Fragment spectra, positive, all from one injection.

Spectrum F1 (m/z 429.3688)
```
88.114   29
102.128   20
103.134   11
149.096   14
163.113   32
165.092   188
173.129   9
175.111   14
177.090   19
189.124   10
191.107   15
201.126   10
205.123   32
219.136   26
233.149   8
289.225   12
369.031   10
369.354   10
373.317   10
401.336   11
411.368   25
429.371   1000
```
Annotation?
The ion is C29H49O2+. This scan alone may not settle the call. Observed at 11.4 min.

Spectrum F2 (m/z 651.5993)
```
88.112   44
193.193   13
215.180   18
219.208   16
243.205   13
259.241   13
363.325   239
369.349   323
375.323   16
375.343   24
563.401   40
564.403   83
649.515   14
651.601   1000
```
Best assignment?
By mass alone: 88.112 C5H14N+. Candidate ion formulas, none certain: C40H79N2O4+, score 0.46. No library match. Observed at 11.0 min.

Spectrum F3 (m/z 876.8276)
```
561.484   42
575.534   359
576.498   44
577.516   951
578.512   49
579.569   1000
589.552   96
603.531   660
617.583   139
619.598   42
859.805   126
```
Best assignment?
Losses from the precursor: NH3 to 859.805. C56H110NO5+; most likely C56H106O5 as [M+NH4]+. No structure assigned. This scan alone may not settle the call. Observed at 11.1 min.

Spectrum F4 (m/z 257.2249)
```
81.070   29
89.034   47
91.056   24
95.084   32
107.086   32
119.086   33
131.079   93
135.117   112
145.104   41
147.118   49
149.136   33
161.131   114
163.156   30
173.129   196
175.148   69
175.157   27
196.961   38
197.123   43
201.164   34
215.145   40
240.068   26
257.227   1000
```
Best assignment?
Losses from the precursor: C4H8 to 201.164. The ion is C19H29+. This scan alone may not settle the call. Observed at 10.9 min.

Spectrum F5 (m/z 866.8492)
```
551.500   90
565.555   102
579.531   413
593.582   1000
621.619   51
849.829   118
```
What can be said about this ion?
Losses from the precursor: NH3 to 849.829. Ion formula probably C55H112NO5+. This scan alone may not settle the call. Observed at 11.5 min.

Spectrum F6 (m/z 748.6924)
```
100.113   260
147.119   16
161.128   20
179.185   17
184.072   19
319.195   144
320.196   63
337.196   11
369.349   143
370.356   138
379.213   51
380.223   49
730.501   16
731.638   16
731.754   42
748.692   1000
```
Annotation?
Ion formula probably C51H90NO2+. Observed at 10.7 min.

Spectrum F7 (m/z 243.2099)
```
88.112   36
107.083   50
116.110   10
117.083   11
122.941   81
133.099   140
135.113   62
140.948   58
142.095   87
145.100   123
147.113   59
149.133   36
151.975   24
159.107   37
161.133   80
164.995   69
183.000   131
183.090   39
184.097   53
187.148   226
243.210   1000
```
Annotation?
Losses from the precursor: C4H8 to 187.148. Ion formula probably C18H27+. This scan alone may not settle the call. Observed at 11.0 min.

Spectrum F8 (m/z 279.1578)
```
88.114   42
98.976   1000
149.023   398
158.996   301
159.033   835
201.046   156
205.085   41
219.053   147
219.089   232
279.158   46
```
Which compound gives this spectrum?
Probably not a sample metabolite as such: calcium adduct ion, CaC10H27N2O4+. Observed at 11.3 min.

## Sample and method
Organism or sample type: Rattus norvegicus
Strain: high capacity runner (HCR)
Method: RP LC-QTOF
Treatment: untrained control
Sex: Male
Material: plasma
Time: 14 week of age
Title: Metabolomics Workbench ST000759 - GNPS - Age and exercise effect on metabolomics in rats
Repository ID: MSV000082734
